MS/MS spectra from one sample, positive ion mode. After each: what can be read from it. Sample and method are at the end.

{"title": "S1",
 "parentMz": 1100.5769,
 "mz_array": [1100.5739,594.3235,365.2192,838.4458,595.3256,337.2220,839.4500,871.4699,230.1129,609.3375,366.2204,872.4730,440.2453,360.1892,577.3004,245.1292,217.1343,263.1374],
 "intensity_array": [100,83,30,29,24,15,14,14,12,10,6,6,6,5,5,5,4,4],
 "label": ["precursor","","","","","","","","","","","","","","","","C13H17N2O+",""]}
Result: Composition C55H78N11O13+; not identified further. Class: Carboxylic acids and derivatives. (p = 0.98). RT 282 s.

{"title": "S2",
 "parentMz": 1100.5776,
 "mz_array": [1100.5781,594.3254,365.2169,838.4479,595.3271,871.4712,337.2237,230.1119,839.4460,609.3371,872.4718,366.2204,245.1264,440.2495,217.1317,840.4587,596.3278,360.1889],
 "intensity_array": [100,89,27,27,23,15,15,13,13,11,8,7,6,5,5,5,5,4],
 "label": ["precursor","","","","","","","","","","","","","","C13H17N2O+","","",""]}
Result: Composition C55H78N11O13+; not identified further. Class: Carboxylic acids and derivatives. (p = 0.98). RT 284 s.

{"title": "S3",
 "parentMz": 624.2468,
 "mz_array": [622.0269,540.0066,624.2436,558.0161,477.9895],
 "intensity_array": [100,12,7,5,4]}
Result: Composition C29H39N5NaO7S+; not identified further. This ion alone may not settle the call. Some main peaks are unassigned, so the spectrum may be mixed. RT 287 s.

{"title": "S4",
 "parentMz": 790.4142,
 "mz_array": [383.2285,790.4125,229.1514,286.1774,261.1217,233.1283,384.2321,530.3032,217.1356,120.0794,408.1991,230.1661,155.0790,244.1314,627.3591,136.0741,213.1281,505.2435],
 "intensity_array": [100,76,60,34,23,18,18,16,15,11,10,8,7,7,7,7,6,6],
 "label": ["","precursor","","","C14H17N2O3+","C13H17N2O2+","","","","C8H10N+","","","","","","C8H10NO+","",""]}
Result: Tentatively CCC(C)C(NC(=O)C1CCCN1C(=O)CNC(=O)C1CCCN1C(=O)C(Cc1ccccc1)NC(=O)C1CCCN1C(=O)C(N)Cc1ccc(O)cc1)C(=O)O or a related isomer (C41H55N7O9, [M+H]+). (p = 0.69). RT 287 s.
Candidates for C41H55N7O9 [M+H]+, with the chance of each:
- CCC(C)C(NC(=O)C1CCCN1C(=O)CNC(=O)C1CCCN1C(=O)C(Cc1ccccc1)NC(=O)C1CCCN1C(=O)C(N)Cc1ccc(O)cc1)C(=O)O, p=0.69
- none of these, p=0.31

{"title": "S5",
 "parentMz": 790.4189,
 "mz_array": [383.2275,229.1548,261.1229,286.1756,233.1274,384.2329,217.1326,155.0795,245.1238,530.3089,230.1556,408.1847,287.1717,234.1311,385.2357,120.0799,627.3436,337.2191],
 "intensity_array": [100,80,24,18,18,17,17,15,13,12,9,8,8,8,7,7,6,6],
 "label": ["","C11H21N2O3+","C14H17N2O3+","","C13H17N2O2+","","C13H17N2O+","","C9H17N4O4+","","","","","","","C8H10N+","",""]}
Result: Tentatively CCC(C)C(NC(=O)C1CCCN1C(=O)CNC(=O)C1CCCN1C(=O)C(Cc1ccccc1)NC(=O)C1CCCN1C(=O)C(N)Cc1ccc(O)cc1)C(=O)O or a related isomer (C41H55N7O9, [M+H]+). (p = 0.60). RT 289 s.
Candidates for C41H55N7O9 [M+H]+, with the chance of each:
- CCC(C)C(NC(=O)C1CCCN1C(=O)CNC(=O)C1CCCN1C(=O)C(Cc1ccccc1)NC(=O)C1CCCN1C(=O)C(N)Cc1ccc(O)cc1)C(=O)O, p=0.60
- CC(C)CC(NC(=O)C1CCCN1C(=O)CNC(=O)C1CCCN1C(=O)C(Cc1ccccc1)NC(=O)C1CCCN1C(=O)C(N)Cc1ccc(O)cc1)C(=O)O (in silico), p=0.03
- none of these, p=0.37

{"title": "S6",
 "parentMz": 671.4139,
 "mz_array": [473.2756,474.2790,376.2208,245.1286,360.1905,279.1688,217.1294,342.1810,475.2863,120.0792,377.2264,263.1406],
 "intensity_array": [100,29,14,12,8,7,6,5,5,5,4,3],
 "label": ["C25H37N4O5+","","C20H30N3O4+","C14H17N2O2+","C19H26N3O4+","C15H23N2O3+","C8H17N4O3+","","","C8H10N+","",""]}
Result: Tentatively CC(C)CC(NC(=O)C(Cc1ccccc1)NC(=O)C1CCCN1C(=O)C1CCCN1C(=O)C(NC(=O)C(N)C(C)C)C(C)C)C(=O)O or a related isomer (C35H54N6O7, [M+H]+). (p = 0.58). RT 291 s.
Candidates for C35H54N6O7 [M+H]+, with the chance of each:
- CC(C)CC(NC(=O)C(Cc1ccccc1)NC(=O)C1CCCN1C(=O)C1CCCN1C(=O)C(NC(=O)C(N)C(C)C)C(C)C)C(=O)O, p=0.58
- CCC(C)C(NC(=O)C(Cc1ccccc1)NC(=O)C1CCCN1C(=O)C1CCCN1C(=O)C(NC(=O)C(N)C(C)C)C(C)C)C(=O)O (in silico), p=0.05
- none of these, p=0.37

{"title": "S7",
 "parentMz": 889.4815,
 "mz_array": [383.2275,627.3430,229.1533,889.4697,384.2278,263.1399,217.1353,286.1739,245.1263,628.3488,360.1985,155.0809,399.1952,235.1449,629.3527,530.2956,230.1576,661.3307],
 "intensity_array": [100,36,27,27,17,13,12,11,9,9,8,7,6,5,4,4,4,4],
 "label": ["","","C11H21N2O3+","precursor","","","","","","","","C7H11N2O2+","","","","","",""]}
Result: Tentatively CCC(C)C(NC(=O)C1CCCN1C(=O)CNC(=O)C1CCCN1C(=O)C(Cc1ccccc1)NC(=O)C1CCCN1C(=O)C(Cc1ccc(O)cc1)NC(=O)C(N)C(C)C)C(=O)O or a related isomer (C46H64N8O10, [M+H]+). Class: Carboxylic acids and derivatives. (p = 0.51). RT 295 s.
Candidates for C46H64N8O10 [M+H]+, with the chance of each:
- CCC(C)C(NC(=O)C1CCCN1C(=O)CNC(=O)C1CCCN1C(=O)C(Cc1ccccc1)NC(=O)C1CCCN1C(=O)C(Cc1ccc(O)cc1)NC(=O)C(N)C(C)C)C(=O)O, p=0.38
- none of these, p=0.62

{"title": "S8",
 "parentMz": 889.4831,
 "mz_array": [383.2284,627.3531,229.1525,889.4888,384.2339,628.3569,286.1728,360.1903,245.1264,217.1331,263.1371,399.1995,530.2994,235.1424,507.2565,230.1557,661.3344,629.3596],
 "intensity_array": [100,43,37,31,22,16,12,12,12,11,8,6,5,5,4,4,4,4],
 "label": ["","","","","","","","","","C13H17N2O+","","","","C13H19N2O2+","","","",""]}
Result: Tentatively CCC(C)C(NC(=O)C1CCCN1C(=O)CNC(=O)C1CCCN1C(=O)C(Cc1ccccc1)NC(=O)C1CCCN1C(=O)C(Cc1ccc(O)cc1)NC(=O)C(N)C(C)C)C(=O)O or a related isomer (C46H64N8O10, [M+H]+). Class: Carboxylic acids and derivatives. (p = 0.51). RT 297 s.
Candidates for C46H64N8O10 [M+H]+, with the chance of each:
- CCC(C)C(NC(=O)C1CCCN1C(=O)CNC(=O)C1CCCN1C(=O)C(Cc1ccccc1)NC(=O)C1CCCN1C(=O)C(Cc1ccc(O)cc1)NC(=O)C(N)C(C)C)C(=O)O, p=0.38
- none of these, p=0.62

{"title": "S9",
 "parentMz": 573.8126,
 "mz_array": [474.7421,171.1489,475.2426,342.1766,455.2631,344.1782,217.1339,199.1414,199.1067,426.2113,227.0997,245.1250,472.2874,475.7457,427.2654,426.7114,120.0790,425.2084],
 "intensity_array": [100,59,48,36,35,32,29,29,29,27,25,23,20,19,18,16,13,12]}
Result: Formula: undetermined. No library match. RT 300 s.

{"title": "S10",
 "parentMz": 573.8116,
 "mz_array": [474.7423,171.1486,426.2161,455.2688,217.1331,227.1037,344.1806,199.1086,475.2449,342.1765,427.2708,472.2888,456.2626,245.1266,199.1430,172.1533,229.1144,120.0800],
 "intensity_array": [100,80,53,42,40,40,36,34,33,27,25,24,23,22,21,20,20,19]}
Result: Fragments with one fitting formula: 120.0800 C8H10N+. Possible markers: 120.0800 (phenylalanine immonium). Formula: undetermined. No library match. RT 301 s.

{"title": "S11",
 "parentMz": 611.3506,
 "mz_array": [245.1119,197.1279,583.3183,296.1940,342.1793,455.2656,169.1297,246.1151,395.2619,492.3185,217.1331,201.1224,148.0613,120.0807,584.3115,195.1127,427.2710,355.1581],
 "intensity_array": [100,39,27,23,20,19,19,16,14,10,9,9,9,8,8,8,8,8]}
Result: Losses from the precursor: C2H4 to 583.3183. Fragments with one fitting formula: 120.0807 C8H10N+. Formula: undetermined. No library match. RT 308 s.

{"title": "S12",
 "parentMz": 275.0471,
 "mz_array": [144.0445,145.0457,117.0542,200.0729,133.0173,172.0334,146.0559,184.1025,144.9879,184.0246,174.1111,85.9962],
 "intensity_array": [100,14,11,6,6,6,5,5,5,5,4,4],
 "label": ["C9H6NO+","","","","","","","","","","",""]}
Result: C13H11N2O3S+; most likely C13H10N2O3S as [M+H]+. No structure assigned. This scan alone may not settle the call. (p = 0.91). RT 318 s.
Candidates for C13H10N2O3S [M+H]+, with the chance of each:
- Indolokine A4, O=C(C1=NC(C(=O)O)CS1)c1c[nH]c2ccccc12, p=0.44
- none of these, p=0.56

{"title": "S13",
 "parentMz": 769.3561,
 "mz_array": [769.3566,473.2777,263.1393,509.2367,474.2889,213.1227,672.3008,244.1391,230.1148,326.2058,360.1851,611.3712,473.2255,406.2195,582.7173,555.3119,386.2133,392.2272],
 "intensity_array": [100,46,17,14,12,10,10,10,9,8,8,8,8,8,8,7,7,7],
 "label": ["precursor","","","","","","","","","","","C36H47N6O3+","","","","","",""]}
Result: C39H50N6NaO9+; most likely C39H50N6O9 as [M+Na]+. No structure assigned. This ion alone may not settle the call. (p = 0.81). RT 320 s.

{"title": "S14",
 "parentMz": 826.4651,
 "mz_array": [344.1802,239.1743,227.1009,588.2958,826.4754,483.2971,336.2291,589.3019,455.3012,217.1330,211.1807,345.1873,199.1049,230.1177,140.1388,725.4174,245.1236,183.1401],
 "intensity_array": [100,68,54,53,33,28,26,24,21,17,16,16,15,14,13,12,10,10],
 "label": ["","C13H23N2O2+","","","precursor","","","","","C13H17N2O+","C12H23N2O+","","","","","C38H57N6O8+","C9H17N4O4+",""]}
Result: C42H64N7O10+; most likely C42H63N7O10 as [M+H]+. No structure assigned. (p = 0.78). RT 328 s.

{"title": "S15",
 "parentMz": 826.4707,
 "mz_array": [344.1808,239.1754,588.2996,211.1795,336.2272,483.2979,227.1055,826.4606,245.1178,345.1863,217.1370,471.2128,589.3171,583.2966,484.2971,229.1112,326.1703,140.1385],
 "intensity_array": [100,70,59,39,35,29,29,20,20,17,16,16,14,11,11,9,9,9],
 "label": ["","C13H23N2O2+","","C12H23N2O+","C18H30N3O3+","","C15H15O2+","precursor","","","","","","","","","",""]}
Result: C42H64N7O10+; most likely C42H63N7O10 as [M+H]+. No structure assigned. Class: Carboxylic acids and derivatives. (p = 0.77). RT 329 s.

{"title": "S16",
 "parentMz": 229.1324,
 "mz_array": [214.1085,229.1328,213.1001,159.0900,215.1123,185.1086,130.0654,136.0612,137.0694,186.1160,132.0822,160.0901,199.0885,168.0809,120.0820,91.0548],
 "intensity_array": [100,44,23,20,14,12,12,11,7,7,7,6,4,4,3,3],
 "label": ["","precursor","C13H13N2O+","C10H11N2+","","","C9H8N+","","C7H9N2O+ from *c1cnc(C(C)C)c(=O)[nH]1","","","","","","",""]}
Result: Likely Aureusimine B, CC(C)c1ncc(Cc2ccccc2)[nH]c1=O (C14H16N2O, [M+H]+). (p = 0.71). RT 330 s.
Candidates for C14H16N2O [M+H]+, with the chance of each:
- Aureusimine B, CC(C)c1ncc(Cc2ccccc2)[nH]c1=O, p=0.71
- none of these, p=0.29

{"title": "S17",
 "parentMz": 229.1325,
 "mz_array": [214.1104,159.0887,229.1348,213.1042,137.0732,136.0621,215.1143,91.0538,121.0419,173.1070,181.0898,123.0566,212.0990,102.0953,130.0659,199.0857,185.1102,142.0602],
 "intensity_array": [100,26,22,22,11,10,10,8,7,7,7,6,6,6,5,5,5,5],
 "label": ["","","precursor","","","","","C7H7+","","C11H13N2+","","","","","C9H8N+","C12H11N2O+","",""]}
Result: Tentative composition C14H17N2O+. (p = 0.60). RT 334 s.
Candidates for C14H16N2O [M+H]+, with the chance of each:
- Aureusimine B, CC(C)c1ncc(Cc2ccccc2)[nH]c1=O, p=0.08
- 7-methoxy-1,2,3,4-tetrahydroacridin-9-amine, COc1ccc2nc3c(c(N)c2c1)CCCC3, p=0.05
- none of these, p=0.87

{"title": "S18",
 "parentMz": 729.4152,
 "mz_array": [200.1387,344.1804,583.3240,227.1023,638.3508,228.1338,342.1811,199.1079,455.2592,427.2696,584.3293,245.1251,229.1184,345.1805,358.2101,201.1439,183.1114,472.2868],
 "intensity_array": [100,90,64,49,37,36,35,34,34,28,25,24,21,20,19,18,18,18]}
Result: Losses from the precursor: C3H9NO2 to 638.3508. Formula: undetermined. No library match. RT 347 s.

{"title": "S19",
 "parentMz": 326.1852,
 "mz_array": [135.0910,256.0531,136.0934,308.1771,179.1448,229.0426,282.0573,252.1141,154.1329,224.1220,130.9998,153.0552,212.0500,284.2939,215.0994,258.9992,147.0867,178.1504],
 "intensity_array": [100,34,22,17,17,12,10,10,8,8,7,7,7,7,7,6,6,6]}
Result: Composition C19H24N3O2+; not identified further. This scan alone may not settle the call. RT 360 s.

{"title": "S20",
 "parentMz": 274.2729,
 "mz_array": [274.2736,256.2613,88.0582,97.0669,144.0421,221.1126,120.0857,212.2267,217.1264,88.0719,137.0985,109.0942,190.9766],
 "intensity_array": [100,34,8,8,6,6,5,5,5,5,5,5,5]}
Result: Tentative composition C16H36NO2+. RT 365 s.

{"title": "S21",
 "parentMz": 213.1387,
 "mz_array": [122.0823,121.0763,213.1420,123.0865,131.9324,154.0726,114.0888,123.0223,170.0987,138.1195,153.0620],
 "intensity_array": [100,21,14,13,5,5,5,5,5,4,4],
 "label": ["","C7H9N2+","","","","","","","","",""]}
Result: Tentative composition C14H17N2+. The call may need more than this one scan. (p = 0.59). RT 365 s.

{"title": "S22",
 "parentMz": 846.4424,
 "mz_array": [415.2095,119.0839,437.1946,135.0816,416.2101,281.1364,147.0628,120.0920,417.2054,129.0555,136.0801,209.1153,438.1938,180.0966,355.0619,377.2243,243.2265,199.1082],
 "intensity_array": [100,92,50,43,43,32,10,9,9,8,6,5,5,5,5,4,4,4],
 "label": ["C24H31O6+","C9H11+","C26H29O6+","","","C15H21O5+","","","C27H29O4+","","","C12H17O3+","C18H32NO11+","","C15H15O10+","C29H29+","",""]}
Result: Tentative composition C48H64NO12+. This ion alone may not settle the call. (p = 0.65). RT 369 s.

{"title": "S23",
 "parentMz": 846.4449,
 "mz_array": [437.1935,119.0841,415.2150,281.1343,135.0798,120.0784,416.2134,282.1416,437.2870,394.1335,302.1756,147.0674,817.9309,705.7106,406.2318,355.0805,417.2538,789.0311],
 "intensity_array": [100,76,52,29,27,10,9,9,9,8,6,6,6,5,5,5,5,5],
 "label": ["C26H29O6+","C9H11+","C17H35O11+","","C9H11O+","","C16H34NO11+","","C25H41O6+","C15H24NO11+","C18H24NO3+","","","","","C19H15O7+","C32H33+",""]}
Result: Tentative composition C48H64NO12+. This ion alone may not settle the call. (p = 0.69). RT 374 s.

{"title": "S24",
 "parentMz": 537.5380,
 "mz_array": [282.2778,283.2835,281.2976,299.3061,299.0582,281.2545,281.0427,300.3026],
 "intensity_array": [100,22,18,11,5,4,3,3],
 "label": ["C18H36NO+","","","C18H39N2O+","","","",""]}
Result: Tentatively N-[2-(hexadecanoylamino)ethyl]hexadecanamide, CCCCCCCCCCCCCCCC(=O)NCCNC(=O)CCCCCCCCCCCCCCC or a related isomer (C34H68N2O2, [M+H]+). Class: Fatty Acyls. (p = 0.67). RT 385 s.
Candidates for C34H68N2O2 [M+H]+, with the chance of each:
- N-[2-(hexadecanoylamino)ethyl]hexadecanamide, CCCCCCCCCCCCCCCC(=O)NCCNC(=O)CCCCCCCCCCCCCCC, p=0.67
- none of these, p=0.33

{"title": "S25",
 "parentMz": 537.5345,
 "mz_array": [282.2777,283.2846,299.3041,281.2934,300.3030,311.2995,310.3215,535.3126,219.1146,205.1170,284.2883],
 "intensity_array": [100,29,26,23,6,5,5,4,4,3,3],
 "label": ["C18H36NO+","","C18H39N2O+","C18H37N2+","","","","","","",""]}
Result: Tentatively N-[2-(hexadecanoylamino)ethyl]hexadecanamide, CCCCCCCCCCCCCCCC(=O)NCCNC(=O)CCCCCCCCCCCCCCC or a related isomer (C34H68N2O2, [M+H]+). Class: Fatty Acyls. (p = 0.66). RT 386 s.
Candidates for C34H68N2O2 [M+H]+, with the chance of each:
- N-[2-(hexadecanoylamino)ethyl]hexadecanamide, CCCCCCCCCCCCCCCC(=O)NCCNC(=O)CCCCCCCCCCCCCCC, p=0.66
- none of these, p=0.34

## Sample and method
Organism: Staphylococcus aureus
Acquired on: impact
Study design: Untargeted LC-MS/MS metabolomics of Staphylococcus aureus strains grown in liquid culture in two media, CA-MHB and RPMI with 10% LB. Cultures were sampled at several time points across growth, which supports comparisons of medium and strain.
Sample metadata: method: positive polarity, MS2; medium: RPMI + 10% LB; strain: D592; time: 5.25 h
Dataset: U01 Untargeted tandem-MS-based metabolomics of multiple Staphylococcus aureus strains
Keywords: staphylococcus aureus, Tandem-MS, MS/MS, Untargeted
